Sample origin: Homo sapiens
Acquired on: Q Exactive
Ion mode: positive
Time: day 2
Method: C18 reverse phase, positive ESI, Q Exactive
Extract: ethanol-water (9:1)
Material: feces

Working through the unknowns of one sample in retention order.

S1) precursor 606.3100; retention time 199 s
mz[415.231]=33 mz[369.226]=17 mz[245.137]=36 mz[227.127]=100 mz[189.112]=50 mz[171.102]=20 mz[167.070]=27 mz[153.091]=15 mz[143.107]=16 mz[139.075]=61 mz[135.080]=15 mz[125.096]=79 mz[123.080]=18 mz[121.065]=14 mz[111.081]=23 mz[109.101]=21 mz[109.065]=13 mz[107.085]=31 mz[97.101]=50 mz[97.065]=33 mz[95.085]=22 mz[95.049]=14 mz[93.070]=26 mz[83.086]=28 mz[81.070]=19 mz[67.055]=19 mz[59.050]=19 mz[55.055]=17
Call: By mass alone: 109.101 C8H13+, 107.085 C8H11+, 97.101 C7H13+, 95.085 C7H11+, 93.070 C7H9+, 83.086 C6H11+, 81.070 C6H9+, 67.055 C5H7+, 59.050 C3H7O+, 55.055 C4H7+. Ranked ion formulas (unconfirmed): C28H48NO13+, score 0.28. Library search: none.

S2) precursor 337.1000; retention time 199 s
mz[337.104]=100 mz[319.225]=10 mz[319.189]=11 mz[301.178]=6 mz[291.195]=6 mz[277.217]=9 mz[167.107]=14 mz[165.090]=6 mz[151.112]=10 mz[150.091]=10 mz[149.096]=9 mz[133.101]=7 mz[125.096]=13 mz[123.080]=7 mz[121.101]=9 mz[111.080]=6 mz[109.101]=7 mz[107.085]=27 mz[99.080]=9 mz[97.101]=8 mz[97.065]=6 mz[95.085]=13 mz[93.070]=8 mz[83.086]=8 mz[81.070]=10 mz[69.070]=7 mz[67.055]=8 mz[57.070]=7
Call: By mass alone: 133.101 C10H13+, 121.101 C9H13+, 109.101 C8H13+, 107.085 C8H11+, 97.101 C7H13+, 95.085 C7H11+, 93.070 C7H9+, 83.086 C6H11+, 81.070 C6H9+, 69.070 C5H9+, 67.055 C5H7+, 57.070 C4H9+. Ranked ion formulas (unconfirmed): C19H17N2O2S+, score 0.09. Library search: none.

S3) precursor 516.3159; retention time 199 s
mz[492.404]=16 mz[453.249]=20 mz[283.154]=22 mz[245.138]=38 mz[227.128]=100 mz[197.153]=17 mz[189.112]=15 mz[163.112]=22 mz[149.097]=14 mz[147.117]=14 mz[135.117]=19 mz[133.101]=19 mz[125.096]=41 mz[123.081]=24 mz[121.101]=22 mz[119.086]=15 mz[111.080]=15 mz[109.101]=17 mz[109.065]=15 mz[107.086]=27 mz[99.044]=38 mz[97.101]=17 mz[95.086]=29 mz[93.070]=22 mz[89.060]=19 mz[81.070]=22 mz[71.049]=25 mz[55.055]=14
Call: Ion formula probably C26H46NO9+.
Candidates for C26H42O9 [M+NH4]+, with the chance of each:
Pseudomonic acid D, CC(=CC(=O)OCCCCC=CCCC(=O)O)CC1OCC(CC2OC2C(C)C(C)O)C(O)C1O: 43%
other: 57%
Peaks:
55.055 C4H7+
71.049 C4H7O+
81.070 C6H9+
89.060 C4H9O2+
93.070 C7H9+
95.086 C7H11+
97.101 C7H13+
99.044 C5H7O2+
107.086 C8H11+
109.065 C7H9O+
109.101 C8H13+
111.080 C7H11O+
119.086 C9H11+
121.101 C9H13+
123.081 C8H11O+
125.096 C8H13O+
133.101 C10H13+
135.117 C10H15+
147.117 C11H15+
149.097 C10H13O+
163.112 C11H15O+
189.112 C9H17O4+
197.153 C12H21O2+
227.128 C12H19O4+
245.138 C12H21O5+
283.154 C15H23O5+
453.249 C24H37O8+ loss of C2H9NO

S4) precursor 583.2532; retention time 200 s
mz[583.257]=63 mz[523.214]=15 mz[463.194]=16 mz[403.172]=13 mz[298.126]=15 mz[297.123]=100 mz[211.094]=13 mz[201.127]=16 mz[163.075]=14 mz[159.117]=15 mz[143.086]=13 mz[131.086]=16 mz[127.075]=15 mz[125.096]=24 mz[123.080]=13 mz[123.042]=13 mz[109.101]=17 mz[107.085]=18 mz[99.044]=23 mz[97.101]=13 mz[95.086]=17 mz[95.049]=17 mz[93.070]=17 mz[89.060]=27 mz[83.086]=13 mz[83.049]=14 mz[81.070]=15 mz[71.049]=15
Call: Ion formula probably C33H35N4O6+. A better scan would help confirm this.
Peaks:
71.049 C4H7O+
81.070 C6H9+
83.049 C5H7O+
83.086 C6H11+
93.070 C7H9+
95.049 C6H7O+
95.086 C7H11+
97.101 C7H13+
99.044 C5H7O2+
107.085 C8H11+
109.101 C8H13+
123.042 C5H5N3O+•
123.080 C8H11O+
125.096 C8H13O+
127.075 C7H11O2+
131.086 C10H11+
143.086 C11H11+
159.117 C12H15+
163.075 C10H11O2+
201.127 C14H17O+
211.094 C9H13N3O3+•
297.123 C17H17N2O3+
403.172 C20H25N3O6+•
463.194 C32H23N4+
583.257 C33H35N4O6+ (precursor)

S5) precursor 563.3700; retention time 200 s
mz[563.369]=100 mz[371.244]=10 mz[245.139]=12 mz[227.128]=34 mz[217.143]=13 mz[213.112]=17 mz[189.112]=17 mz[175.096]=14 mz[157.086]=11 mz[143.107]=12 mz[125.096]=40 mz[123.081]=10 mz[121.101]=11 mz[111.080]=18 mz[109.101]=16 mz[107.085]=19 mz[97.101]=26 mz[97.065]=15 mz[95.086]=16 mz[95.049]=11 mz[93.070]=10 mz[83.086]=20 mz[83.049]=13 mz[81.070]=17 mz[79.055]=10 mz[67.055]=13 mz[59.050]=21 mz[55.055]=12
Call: By mass alone: 157.086 C8H13O3+, 143.107 C8H15O2+, 121.101 C9H13+, 109.101 C8H13+, 107.085 C8H11+, 97.101 C7H13+, 95.086 C7H11+, 93.070 C7H9+, 83.086 C6H11+, 83.049 C5H7O+, 81.070 C6H9+, 79.055 C6H7+, 67.055 C5H7+, 59.050 C3H7O+, 55.055 C4H7+. Ranked ion formulas (unconfirmed): C29H56O8P+, score 0.30; C31H51N2O7+, score 0.09. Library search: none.

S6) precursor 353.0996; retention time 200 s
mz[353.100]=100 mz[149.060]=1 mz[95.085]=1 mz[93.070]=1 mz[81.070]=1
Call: Likely formula C18H18O6 ([M+Na]+, ion C18H18NaO6+). A better scan would help confirm this.
Peaks:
81.070 C6H9+
93.070 C7H9+
95.085 C7H11+
149.060 C9H9O2+
353.100 C18H18NaO6+ (precursor)

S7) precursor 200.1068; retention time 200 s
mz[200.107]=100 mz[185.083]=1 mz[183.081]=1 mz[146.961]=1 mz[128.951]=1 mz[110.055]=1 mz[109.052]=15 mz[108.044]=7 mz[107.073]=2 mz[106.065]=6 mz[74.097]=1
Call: Likely formula C13H13NO ([M+H]+, ion C13H14NO+). Likely class: Benzene and substituted derivatives.
Candidates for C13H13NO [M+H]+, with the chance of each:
p-(p-Toluidino)phenol, Cc1ccc(Nc2ccc(O)cc2)cc1: 16%
4-(2-methylanilino)phenol, Cc1ccccc1Nc1ccc(O)cc1: 3%
other: 81%
Peaks:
106.065 C7H8N+ loss of C6H6O
107.073 C7H9N+•
108.044 C6H6NO+ loss of C7H8
109.052 C6H7NO+•
183.081 C13H11O+ loss of NH3
200.107 C13H14NO+ (precursor)

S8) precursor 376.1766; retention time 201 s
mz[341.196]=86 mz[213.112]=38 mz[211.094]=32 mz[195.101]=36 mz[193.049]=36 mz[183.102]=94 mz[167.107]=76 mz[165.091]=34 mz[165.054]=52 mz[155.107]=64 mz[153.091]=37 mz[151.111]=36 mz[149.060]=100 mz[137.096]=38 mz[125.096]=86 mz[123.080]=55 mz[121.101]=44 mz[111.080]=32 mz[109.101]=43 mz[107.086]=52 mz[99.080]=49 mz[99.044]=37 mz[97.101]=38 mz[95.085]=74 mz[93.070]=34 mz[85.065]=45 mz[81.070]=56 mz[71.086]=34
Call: Ion formula probably C20H26NO6+. A better scan would help confirm this.
Peaks:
71.086 C5H11+
81.070 C6H9+
85.065 C5H9O+
93.070 C7H9+
95.085 C7H11+
97.101 C7H13+
99.044 C5H7O2+
99.080 C6H11O+
107.086 C8H11+
109.101 C8H13+
111.080 C7H11O+
121.101 C9H13+
123.080 C8H11O+
125.096 C8H13O+
137.096 C9H13O+
149.060 C9H9O2+
151.111 C10H15O+
153.091 C9H13O2+
155.107 C9H15O2+
165.054 C9H9O3+
165.091 C10H13O2+
167.107 C10H15O2+
183.102 C10H15O3+
193.049 C10H9O4+
195.101 C11H15O3+
213.112 C11H17O4+

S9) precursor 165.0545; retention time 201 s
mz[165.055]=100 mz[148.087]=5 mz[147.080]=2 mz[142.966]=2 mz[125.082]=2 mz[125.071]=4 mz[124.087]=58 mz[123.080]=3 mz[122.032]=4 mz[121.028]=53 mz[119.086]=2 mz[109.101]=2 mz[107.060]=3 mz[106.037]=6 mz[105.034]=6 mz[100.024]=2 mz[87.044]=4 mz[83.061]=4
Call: Ion formula probably C9H9O3+.

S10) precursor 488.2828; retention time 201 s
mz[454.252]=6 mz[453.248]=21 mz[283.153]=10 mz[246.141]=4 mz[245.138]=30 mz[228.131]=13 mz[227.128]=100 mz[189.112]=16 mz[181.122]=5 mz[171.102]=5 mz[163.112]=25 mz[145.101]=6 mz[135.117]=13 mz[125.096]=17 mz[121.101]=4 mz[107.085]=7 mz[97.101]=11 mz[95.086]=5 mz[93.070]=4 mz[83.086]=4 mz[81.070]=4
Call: Losses from the precursor: H2O + NH3 to 453.248. By mass alone: 145.101 C11H13+, 135.117 C10H15+, 107.085 C8H11+, 97.101 C7H13+, 95.086 C7H11+. Ranked ion formulas (unconfirmed): C24H42NO9+, score 0.11. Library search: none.

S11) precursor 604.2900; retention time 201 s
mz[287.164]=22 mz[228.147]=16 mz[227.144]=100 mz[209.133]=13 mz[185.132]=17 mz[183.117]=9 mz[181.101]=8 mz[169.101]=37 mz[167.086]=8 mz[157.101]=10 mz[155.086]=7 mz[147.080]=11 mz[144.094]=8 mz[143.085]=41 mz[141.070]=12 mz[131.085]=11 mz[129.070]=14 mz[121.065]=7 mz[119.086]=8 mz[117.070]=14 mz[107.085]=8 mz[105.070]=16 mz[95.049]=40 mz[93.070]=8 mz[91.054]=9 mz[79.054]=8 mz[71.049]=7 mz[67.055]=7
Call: By mass alone: 169.101 C13H13+, 157.101 C12H13+, 155.086 C12H11+, 143.085 C11H11+, 141.070 C11H9+, 131.085 C10H11+, 129.070 C10H9+, 119.086 C9H11+, 117.070 C9H9+, 107.085 C8H11+, 105.070 C8H9+, 93.070 C7H9+, 91.054 C7H7+, 79.054 C6H7+, 67.055 C5H7+. Ranked ion formulas (unconfirmed): C35H42NO8+, score 0.15. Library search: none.

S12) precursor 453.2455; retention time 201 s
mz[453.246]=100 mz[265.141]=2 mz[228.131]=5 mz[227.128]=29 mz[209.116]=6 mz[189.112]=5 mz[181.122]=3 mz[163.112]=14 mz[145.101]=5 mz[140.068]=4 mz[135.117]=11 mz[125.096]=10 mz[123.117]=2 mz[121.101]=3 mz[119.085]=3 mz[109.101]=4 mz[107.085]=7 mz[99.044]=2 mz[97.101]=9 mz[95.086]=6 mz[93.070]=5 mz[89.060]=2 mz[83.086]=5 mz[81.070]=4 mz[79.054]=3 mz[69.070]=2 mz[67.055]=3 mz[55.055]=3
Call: Ion formula probably C24H37O8+. Another ion of the same compound would help confirm this.
Peaks:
55.055 C4H7+
67.055 C5H7+
69.070 C5H9+
79.054 C6H7+
81.070 C6H9+
83.086 C6H11+
89.060 C4H9O2+
93.070 C7H9+
95.086 C7H11+
97.101 C7H13+
99.044 C5H7O2+
107.085 C8H11+
109.101 C8H13+
119.085 C9H11+
121.101 C9H13+
123.117 C9H15+
125.096 C8H13O+
135.117 C10H15+
145.101 C11H13+
163.112 C11H15O+
181.122 C11H17O2+
189.112 C9H17O4+
227.128 C12H19O4+
453.246 C24H37O8+ (precursor)

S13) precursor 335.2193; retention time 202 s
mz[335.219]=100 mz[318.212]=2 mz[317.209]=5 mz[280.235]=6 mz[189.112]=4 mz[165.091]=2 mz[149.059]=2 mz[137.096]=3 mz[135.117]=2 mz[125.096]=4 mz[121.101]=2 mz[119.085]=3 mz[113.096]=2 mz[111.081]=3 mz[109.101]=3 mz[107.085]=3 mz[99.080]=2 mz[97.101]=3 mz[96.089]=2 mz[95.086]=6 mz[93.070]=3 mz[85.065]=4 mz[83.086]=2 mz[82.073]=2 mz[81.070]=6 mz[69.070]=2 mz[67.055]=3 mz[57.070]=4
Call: Ion formula probably C18H32NaO4+.
Peaks:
57.070 C4H9+
67.055 C5H7+
69.070 C5H9+
81.070 C6H9+
83.086 C6H11+
85.065 C5H9O+
93.070 C7H9+
95.086 C7H11+
97.101 C7H13+
99.080 C6H11O+
107.085 C8H11+
109.101 C8H13+
111.081 C7H11O+
113.096 C7H13O+
119.085 C9H11+
121.101 C9H13+
125.096 C8H13O+
135.117 C10H15+
137.096 C9H13O+
149.059 C9H9O2+
165.091 C10H13O2+
189.112 C9H17O4+
317.209 C18H30NaO3+ loss of H2O
335.219 C18H32NaO4+ (precursor)

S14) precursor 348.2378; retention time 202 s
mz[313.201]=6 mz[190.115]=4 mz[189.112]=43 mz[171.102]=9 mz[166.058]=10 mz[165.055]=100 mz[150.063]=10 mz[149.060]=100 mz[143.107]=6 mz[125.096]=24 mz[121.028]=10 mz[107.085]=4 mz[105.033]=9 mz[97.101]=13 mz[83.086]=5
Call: Likely formula C17H30O6 ([M+NH4]+, ion C17H34NO6+).
Peaks:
83.086 C6H11+
97.101 C7H13+
105.033 C7H5O+
121.028 C7H5O2+
125.096 C8H13O+
143.107 C8H15O2+
149.060 C9H9O2+
165.055 C9H9O3+
171.102 C9H15O3+
189.112 C9H17O4+
313.201 C17H29O5+ loss of H2O + NH3

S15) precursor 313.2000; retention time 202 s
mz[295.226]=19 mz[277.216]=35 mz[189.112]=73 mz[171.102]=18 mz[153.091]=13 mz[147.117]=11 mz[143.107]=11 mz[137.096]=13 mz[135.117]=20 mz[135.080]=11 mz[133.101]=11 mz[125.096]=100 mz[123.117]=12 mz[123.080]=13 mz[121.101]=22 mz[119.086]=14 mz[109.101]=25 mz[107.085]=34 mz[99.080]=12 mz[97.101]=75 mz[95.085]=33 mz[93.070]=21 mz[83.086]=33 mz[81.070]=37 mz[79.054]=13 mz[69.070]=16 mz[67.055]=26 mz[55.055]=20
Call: Ion formula probably C17H29O5+.
Peaks:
55.055 C4H7+
67.055 C5H7+
69.070 C5H9+
79.054 C6H7+
81.070 C6H9+
83.086 C6H11+
93.070 C7H9+
95.085 C7H11+
97.101 C7H13+
99.080 C6H11O+
107.085 C8H11+
109.101 C8H13+
119.086 C9H11+
121.101 C9H13+
123.080 C8H11O+
123.117 C9H15+
125.096 C8H13O+
133.101 C10H13+
135.080 C9H11O+
135.117 C10H15+
137.096 C9H13O+
143.107 C8H15O2+
147.117 C11H15+
153.091 C9H13O2+
171.102 C9H15O3+
189.112 C9H17O4+

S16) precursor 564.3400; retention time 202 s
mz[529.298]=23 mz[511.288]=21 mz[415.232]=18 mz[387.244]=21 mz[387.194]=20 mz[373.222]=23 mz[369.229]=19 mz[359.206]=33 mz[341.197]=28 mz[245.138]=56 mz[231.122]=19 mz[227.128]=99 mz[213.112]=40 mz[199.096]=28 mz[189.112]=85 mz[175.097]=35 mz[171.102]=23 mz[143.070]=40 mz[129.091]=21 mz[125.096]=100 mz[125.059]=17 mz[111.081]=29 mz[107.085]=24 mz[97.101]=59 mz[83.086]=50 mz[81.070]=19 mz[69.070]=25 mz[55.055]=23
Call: Ion formula probably C27H50NO11+.
Peaks:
55.055 C4H7+
69.070 C5H9+
81.070 C6H9+
83.086 C6H11+
97.101 C7H13+
107.085 C8H11+
111.081 C7H11O+
125.059 C7H9O2+
125.096 C8H13O+
129.091 C7H13O2+
143.070 C7H11O3+
171.102 C9H15O3+
175.097 C8H15O4+
189.112 C9H17O4+
199.096 C10H15O4+
213.112 C11H17O4+
227.128 C12H19O4+
231.122 C11H19O5+
245.138 C12H21O5+
341.197 C18H29O6+
359.206 C18H31O7+
369.229 C20H33O6+
373.222 C19H33O7+
415.232 C21H35O8+
511.288 C27H43O9+ loss of 2 H2O + NH3
529.298 C27H45O10+ loss of H2O + NH3

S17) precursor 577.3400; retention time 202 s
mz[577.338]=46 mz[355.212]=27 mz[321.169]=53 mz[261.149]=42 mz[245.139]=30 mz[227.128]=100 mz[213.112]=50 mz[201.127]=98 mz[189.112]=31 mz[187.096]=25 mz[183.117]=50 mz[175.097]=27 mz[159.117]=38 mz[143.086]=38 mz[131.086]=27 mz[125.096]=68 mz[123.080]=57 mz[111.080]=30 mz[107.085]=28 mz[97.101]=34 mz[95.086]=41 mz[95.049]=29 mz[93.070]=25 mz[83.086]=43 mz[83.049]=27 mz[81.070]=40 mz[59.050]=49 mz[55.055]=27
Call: Ion formula probably C32H49O9+. A better scan would help confirm this.
Peaks:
55.055 C4H7+
59.050 C3H7O+
81.070 C6H9+
83.049 C5H7O+
83.086 C6H11+
93.070 C7H9+
95.049 C6H7O+
95.086 C7H11+
97.101 C7H13+
107.085 C8H11+
111.080 C7H11O+
123.080 C8H11O+
125.096 C8H13O+
131.086 C10H11+
143.086 C11H11+
159.117 C12H15+
175.097 C8H15O4+
183.117 C14H15+
187.096 C9H15O4+
189.112 C9H17O4+
201.127 C14H17O+
213.112 C11H17O4+
227.128 C12H19O4+
245.139 C12H21O5+
261.149 C16H21O3+
321.169 C18H25O5+
355.212 C19H31O6+
577.338 C32H49O9+ (precursor)

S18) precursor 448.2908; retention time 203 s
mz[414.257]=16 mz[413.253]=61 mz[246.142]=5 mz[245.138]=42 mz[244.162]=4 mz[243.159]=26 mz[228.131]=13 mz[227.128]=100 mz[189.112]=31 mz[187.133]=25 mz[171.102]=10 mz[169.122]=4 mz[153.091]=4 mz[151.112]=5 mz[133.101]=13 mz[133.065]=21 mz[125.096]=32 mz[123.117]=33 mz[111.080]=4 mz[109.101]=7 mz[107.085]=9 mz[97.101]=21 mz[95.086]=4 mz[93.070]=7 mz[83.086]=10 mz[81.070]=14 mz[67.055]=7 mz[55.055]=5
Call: Ion formula probably C22H42NO8+.
Peaks:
55.055 C4H7+
67.055 C5H7+
81.070 C6H9+
83.086 C6H11+
93.070 C7H9+
95.086 C7H11+
97.101 C7H13+
107.085 C8H11+
109.101 C8H13+
111.080 C7H11O+
123.117 C9H15+
125.096 C8H13O+
133.065 C9H9O+
133.101 C10H13+
151.112 C10H15O+
153.091 C9H13O2+
171.102 C9H15O3+
187.133 C10H19O3+
189.112 C9H17O4+
227.128 C12H19O4+
243.159 C13H23O4+
245.138 C12H21O5+
413.253 C22H37O7+ loss of H2O + NH3

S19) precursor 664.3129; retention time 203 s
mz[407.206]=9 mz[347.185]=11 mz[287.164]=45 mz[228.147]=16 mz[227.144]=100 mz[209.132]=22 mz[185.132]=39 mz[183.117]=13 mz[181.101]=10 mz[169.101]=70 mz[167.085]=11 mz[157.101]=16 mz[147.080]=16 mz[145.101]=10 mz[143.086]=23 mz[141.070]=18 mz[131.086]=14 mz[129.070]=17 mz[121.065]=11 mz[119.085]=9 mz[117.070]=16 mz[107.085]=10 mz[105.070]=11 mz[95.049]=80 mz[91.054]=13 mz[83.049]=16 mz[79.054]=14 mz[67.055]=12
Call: Ion formula probably C30H50NO15+. A better scan would help confirm this.
Peaks:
67.055 C5H7+
79.054 C6H7+
83.049 C5H7O+
91.054 C7H7+
95.049 C6H7O+
105.070 C8H9+
107.085 C8H11+
117.070 C9H9+
119.085 C9H11+
121.065 C8H9O+
129.070 C10H9+
131.086 C10H11+
141.070 C11H9+
143.086 C11H11+
145.101 C11H13+
147.080 C10H11O+
157.101 C12H13+
167.085 C13H11+
169.101 C13H13+
181.101 C14H13+
183.117 C14H15+
185.132 C14H17+
209.132 C16H17+
227.144 C16H19O+
287.164 C18H23O3+
347.185 C20H27O5+
407.206 C22H31O7+
